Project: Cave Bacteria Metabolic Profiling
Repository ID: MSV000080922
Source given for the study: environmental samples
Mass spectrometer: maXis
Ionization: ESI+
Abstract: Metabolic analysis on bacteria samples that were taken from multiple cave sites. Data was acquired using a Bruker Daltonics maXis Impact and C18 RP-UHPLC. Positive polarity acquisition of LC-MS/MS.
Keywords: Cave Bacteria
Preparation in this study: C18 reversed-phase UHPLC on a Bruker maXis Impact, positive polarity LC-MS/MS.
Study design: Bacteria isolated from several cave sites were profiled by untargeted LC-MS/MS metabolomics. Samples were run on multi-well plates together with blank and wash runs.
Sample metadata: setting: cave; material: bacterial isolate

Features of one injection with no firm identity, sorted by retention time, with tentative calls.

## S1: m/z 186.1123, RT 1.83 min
101.0583 | 1000 [C5H9O2+]; 87.0444 | 318 [C4H7O2+]
126.0889 | 147; 112.0735 | 118
184.0741 | 73; 186.1102 | 68
128.0606 | 64; 100.0752 | 54 [C5H10NO+]
102.0613 | 44; 157.0837 | 42
160.1112 | 40; 156.0815 | 39
144.1269 | 31; 184.1098 | 29
113.1242 | 27; 113.1094 | 27
135.9510 | 26; 162.0817 | 26
129.0710 | 26; 93.0540 | 25
99.1012 | 24; 118.9644 | 24
Annotation?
Ion formula C9H16NO3+; adduct and structure open. A better scan would help confirm this.

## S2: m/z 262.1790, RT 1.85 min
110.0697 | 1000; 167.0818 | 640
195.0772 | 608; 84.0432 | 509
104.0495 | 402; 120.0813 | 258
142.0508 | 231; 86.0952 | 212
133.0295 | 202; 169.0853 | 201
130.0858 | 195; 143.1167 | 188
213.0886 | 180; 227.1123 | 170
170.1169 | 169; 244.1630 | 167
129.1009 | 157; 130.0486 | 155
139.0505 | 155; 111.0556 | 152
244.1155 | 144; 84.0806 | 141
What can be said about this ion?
Tentative composition C16H24NO2+. A better scan would help confirm this. Much of the strong signal is not assigned to this ion.

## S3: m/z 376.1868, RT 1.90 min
239.1382 | 1000 [C12H19N2O3+]; 312.1909 | 939 [C15H26N3O4+]
229.1542 | 633 [C11H21N2O3+]; 153.1011 | 615 [C8H13N2O+]
125.0698 | 412 [C6H9N2O+]; 217.0821 | 366 [C8H13N2O5+]
181.0973 | 340 [C9H13N2O2+]; 294.1811 | 280 [C15H24N3O3+]
102.0536 | 260 [C4H8NO2+]; 86.0961 | 168 [C5H12N+]
84.0431 | 147 [C4H6NO+]; 172.0599 | 130 [C7H10NO4+]
181.0600 | 130 [C8H9N2O3+]; 313.1942 | 127
358.1768 | 121 [C16H28N3O4S+]; 135.0920 | 119 [C8H11N2+]
240.1412 | 112; 154.0498 | 110 [C7H8NO3+]
132.1013 | 108 [C6H14NO2+]; 182.0446 | 98 [C8H8NO4+]
220.1442 | 97 [C12H18N3O+]; 199.0712 | 83 [C8H11N2O4+]
Best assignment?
Tentative composition C16H30N3O5S+.

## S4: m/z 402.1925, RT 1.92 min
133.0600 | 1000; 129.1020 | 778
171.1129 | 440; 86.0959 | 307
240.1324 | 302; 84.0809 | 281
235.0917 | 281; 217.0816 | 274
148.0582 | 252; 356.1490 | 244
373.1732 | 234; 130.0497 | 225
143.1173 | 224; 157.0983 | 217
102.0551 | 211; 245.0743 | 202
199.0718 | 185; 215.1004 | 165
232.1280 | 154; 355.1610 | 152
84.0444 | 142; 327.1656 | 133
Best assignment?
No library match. Formula: undetermined. Neutral losses: C2H6O to 356.1490. By mass alone: 102.0551 C4H8NO2+, 86.0959 C5H12N+, 84.0809 C5H10N+.

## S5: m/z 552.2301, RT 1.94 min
203.1023 | 1000 [C8H15N2O4+]; 136.0755 | 780 [C8H10NO+]
159.0766 | 188 [C6H11N2O3+]; 187.0714 | 139 [C7H11N2O4+]
204.1053 | 138; 137.0786 | 81
366.1663 | 57; 233.1291 | 39
116.0710 | 38; 350.1350 | 35
119.0475 | 32; 261.1219 | 30
120.0799 | 29; 141.0656 | 28
447.1830 | 24; 205.1086 | 24
91.0538 | 22
Annotation?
[M+H]+ of C24H33N5O10; a weak lead is CC(NC(=O)C(N)CC(=O)O)C(=O)NC(Cc1ccc(O)cc1)C(=O)N1CCCC1C(=O)NC(CO)C(=O)O or something close to it. Class: Polypeptides.
Ranked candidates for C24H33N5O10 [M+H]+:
CC(NC(=O)C(N)CC(=O)O)C(=O)NC(Cc1ccc(O)cc1)C(=O)N1CCCC1C(=O)NC(CO)C(=O)O, p=0.54
something else, p=0.46

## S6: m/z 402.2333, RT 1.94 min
133.0605 | 1000 [C4H9N2O3+]; 129.1013 | 857 [C6H13N2O+]
171.1118 | 450 [C8H15N2O2+]; 84.0800 | 349 [C5H10N+]
148.0613 | 316; 157.0968 | 248 [C7H13N2O2+]
86.0956 | 247 [C5H12N+]; 143.1175 | 214 [C7H15N2O+]
187.1082 | 212 [C8H15N2O3+]; 130.0496 | 196 [C5H8NO3+]
116.0686 | 192; 217.0822 | 189 [C8H13N2O5+]
181.1332 | 185 [C10H17N2O+]; 215.1022 | 185 [C9H15N2O4+]
373.1714 | 167; 232.1302 | 154 [C9H18N3O4+]
213.1230 | 148 [C10H17N2O3+]; 134.0660 | 135
356.1432 | 133; 185.0925 | 118 [C8H13N2O3+]
102.0542 | 114 [C4H8NO2+]; 110.0724 | 113 [C5H8N3+]
What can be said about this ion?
C17H32N5O6+; most likely C17H31N5O6 as [M+H]+. No structure assigned. A better scan would help confirm this.

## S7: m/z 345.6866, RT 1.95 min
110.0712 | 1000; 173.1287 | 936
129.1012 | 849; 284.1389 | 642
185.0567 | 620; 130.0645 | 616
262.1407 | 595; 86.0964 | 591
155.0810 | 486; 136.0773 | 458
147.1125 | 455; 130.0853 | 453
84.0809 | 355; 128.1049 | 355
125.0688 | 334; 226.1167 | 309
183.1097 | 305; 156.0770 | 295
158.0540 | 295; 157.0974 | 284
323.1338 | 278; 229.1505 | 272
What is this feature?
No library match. Formula: undetermined. By mass alone: 86.0964 C5H12N+, 84.0809 C5H10N+.

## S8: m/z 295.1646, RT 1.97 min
136.0706 | 1000; 110.0708 | 967
86.0955 | 615 [C5H12N+]; 165.0534 | 605 [C9H9O3+]
164.0942 | 521; 129.1028 | 489 [C6H13N2O+]
119.0486 | 315 [C8H7O+]; 84.0460 | 312 [C4H6NO+]
120.0796 | 312 [C8H10N+]; 84.0812 | 298 [C5H10N+]
147.0447 | 277 [C9H7O2+]; 176.1148 | 277
235.0815 | 259; 107.0480 | 255 [C7H7O+]
115.0848 | 244 [C5H11N2O+]; 182.0798 | 244 [C9H12NO3+]
123.0597 | 238; 83.0599 | 236 [C4H7N2+]
121.0847 | 228 [C5H13O3+]; 183.1519 | 228
125.0648 | 213; 229.1349 | 209 [C14H17N2O+]
Which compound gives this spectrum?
Ion formula C15H23N2O4+; adduct and structure open. Class: Carboxylic acids and derivatives. A better scan would help confirm this.

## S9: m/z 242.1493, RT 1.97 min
197.1286 | 1000 [C10H17N2O2+]; 84.0436 | 666 [C4H6NO+]
86.0961 | 396 [C5H12N+]; 84.0797 | 359 [C5H10N+]
169.1328 | 340 [C9H17N2O+]; 110.0698 | 291 [C5H8N3+]
152.1098 | 272; 120.0797 | 224 [C8H10N+]
129.1024 | 194 [C6H13N2O+]; 153.1028 | 171 [C8H13N2O+]
127.0478 | 167; 93.0407 | 164
113.1074 | 163 [C6H13N2+]; 141.1011 | 163 [C7H13N2O+]
147.1086 | 160; 154.0765 | 158
198.1303 | 157; 225.1211 | 147 [C11H17N2O3+]
129.0632 | 138; 155.0858 | 130
141.0669 | 125 [C6H9N2O2+]; 140.0010 | 124
Identity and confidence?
C11H20N3O3+; most likely C11H19N3O3 as [M+H]+. No structure assigned. A better scan would help confirm this.
Ranked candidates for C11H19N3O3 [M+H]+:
CC(C)CC1NC(=O)C(CCC(N)=O)NC1=O, p=0.30
something else, p=0.70

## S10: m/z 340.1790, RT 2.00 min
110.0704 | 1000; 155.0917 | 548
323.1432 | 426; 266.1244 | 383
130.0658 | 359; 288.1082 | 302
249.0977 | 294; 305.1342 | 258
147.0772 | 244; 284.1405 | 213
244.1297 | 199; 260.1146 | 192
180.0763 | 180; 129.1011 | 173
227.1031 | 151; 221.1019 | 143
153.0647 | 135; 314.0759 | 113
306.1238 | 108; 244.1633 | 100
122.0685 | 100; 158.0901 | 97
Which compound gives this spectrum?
Reads as metal adduct ion.

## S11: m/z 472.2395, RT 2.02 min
208.1078 | 1000 [C10H14N3O2+]; 181.0971 | 927 [C9H13N2O2+]
229.1181 | 739 [C10H17N2O4+]; 454.2270 | 617 [C20H32N5O7+]
183.1129 | 561 [C9H15N2O2+]; 180.1124 | 550 [C9H14N3O+]
209.0918 | 491 [C10H13N2O3+]; 211.1077 | 482 [C10H15N2O3+]
102.0555 | 296 [C4H8NO2+]; 116.0701 | 263 [C5H10NO2+]
118.0891 | 261; 227.1029 | 240 [C10H15N2O4+]
229.1547 | 226 [C11H21N2O3+]; 455.2277 | 204
355.1571 | 188; 244.1309 | 188
338.1321 | 171; 155.0815 | 154 [C7H11N2O2+]
472.2425 | 149 [C20H34N5O8+ precursor]; 175.1159 | 145
129.1034 | 143 [C6H13N2O+]; 356.1644 | 142 [C19H22N3O4+]
Best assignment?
Tentative composition C20H34N5O8+.
Ranked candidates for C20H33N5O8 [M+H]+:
CC(C)C(NC(=O)C(CCC(=O)O)NC(=O)C1CCCN1C(=O)C(N)CCC(N)=O)C(=O)O (in silico), p=0.13
CC(C)C(NC(=O)C(CCC(=O)O)NC(=O)C(CCC(N)=O)NC(=O)C1CCCN1)C(=O)O (in silico), p=0.03
something else, p=0.84

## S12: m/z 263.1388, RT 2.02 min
144.0806 | 1000 [C10H10N+]; 159.0923 | 782 [C10H11N2+]
130.0637 | 637 [C9H8N+]; 132.0810 | 637 [C9H10N+]
203.0810 | 522 [C11H11N2O2+]; 86.0953 | 498 [C5H12N+]
110.0695 | 493; 84.0791 | 427 [C5H10N+]
244.1660 | 395; 157.0758 | 384 [C10H9N2+]
170.0577 | 372; 130.0850 | 358 [C6H12NO2+]
120.0816 | 356 [C8H10N+]; 91.0534 | 328 [C7H7+]
129.1021 | 241 [C6H13N2O+]; 126.0559 | 229 [C6H8NO2+]
157.1335 | 221; 142.0645 | 213 [C10H8N+]
175.0853 | 191 [C10H11N2O+]; 133.0834 | 186
145.0824 | 179; 160.0959 | 177
What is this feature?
C14H19N2O3+; most likely C14H18N2O3 as [M+H]+. No structure assigned.

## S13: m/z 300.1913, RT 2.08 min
136.0622 | 1000 [C4H10NO4+]; 229.1542 | 485 [C11H21N2O3+]
129.1017 | 480 [C6H13N2O+]; 147.1132 | 211 [C6H15N2O2+]
84.0789 | 206; 86.0965 | 201 [C5H12N+]
181.0957 | 144 [C9H13N2O2+]; 143.1180 | 137 [C7H15N2O+]
221.1408 | 133; 102.0522 | 128
119.0343 | 127 [C4H7O4+]; 187.1066 | 125 [C8H15N2O3+]
96.0423 | 124; 130.1030 | 124
110.0698 | 119 [C5H8N3+]; 120.0831 | 118
84.0420 | 115; 134.0589 | 113 [C8H8NO+]
208.0984 | 113 [C11H14NO3+]; 180.0718 | 111
244.1743 | 111; 175.1211 | 109
Which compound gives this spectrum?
C14H26N3O4+; most likely C14H25N3O4 as [M+H]+. No structure assigned. A better scan would help confirm this.
Ranked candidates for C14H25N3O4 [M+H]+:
Ala-Pro-Ile, CCC(C)C(NC(=O)C1CCCN1C(=O)C(C)N)C(=O)O, p=0.23
Ala-Pro-Leu, CC(C)CC(NC(=O)C1CCCN1C(=O)C(C)N)C(=O)O, p=0.09
something else, p=0.68

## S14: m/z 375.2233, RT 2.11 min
129.1017 | 1000 [C6H13N2O+]; 86.0956 | 965 [C5H12N+]
143.1179 | 841 [C7H15N2O+]; 110.0701 | 773 [C5H8N3+]
229.1533 | 608 [C11H21N2O3+]; 171.1111 | 590 [C8H15N2O2+]
312.1895 | 465 [C15H26N3O4+]; 199.1810 | 423 [C11H23N2O+]
239.1391 | 359 [C12H19N2O3+]; 217.0802 | 323 [C8H13N2O5+]
147.1142 | 310 [C6H15N2O2+]; 279.1326 | 296
125.0729 | 260 [C6H9N2O+]; 313.1916 | 260
144.0670 | 252 [C6H10NO3+]; 182.0436 | 248
211.1431 | 241 [C11H19N2O2+]; 155.0824 | 238 [C7H11N2O2+]
227.0988 | 217 [C5H15N4O6+]; 136.0742 | 204
197.1288 | 204 [C10H17N2O2+]; 294.1835 | 195 [C15H24N3O3+]
Annotation?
C16H31N4O6+; most likely C16H30N4O6 as [M+H]+. No structure assigned. A better scan would help confirm this.

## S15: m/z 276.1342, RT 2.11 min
120.0803 | 1000 [C8H10N+]; 231.1133 | 245 [C13H15N2O2+]
186.0906 | 203 [C12H12NO+]; 84.0441 | 105 [C4H6NO+]
110.0698 | 98 [C5H8N3+]; 121.0834 | 96
91.0536 | 74 [C7H7+]; 136.0760 | 68 [C8H10NO+]
232.1161 | 66; 103.0542 | 64 [C8H7+]
187.0925 | 54; 175.0858 | 50 [C10H11N2O+]
259.1055 | 49 [C14H15N2O3+]; 203.1159 | 35
132.0784 | 32; 158.0964 | 30
119.0492 | 26; 84.0814 | 26
137.0787 | 22; 115.0876 | 21
118.0661 | 20
What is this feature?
[M+H]+ of C14H17N3O3; a weak lead is Cyclo(S-Phe-S-Gln), NC(=O)CCC1NC(=O)C(Cc2ccccc2)NC1=O or something close to it. Class: Carboxylic acids and derivatives.
Ranked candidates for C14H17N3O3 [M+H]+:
Cyclo(S-Phe-S-Gln), NC(=O)CCC1NC(=O)C(Cc2ccccc2)NC1=O, p=0.64
something else, p=0.36
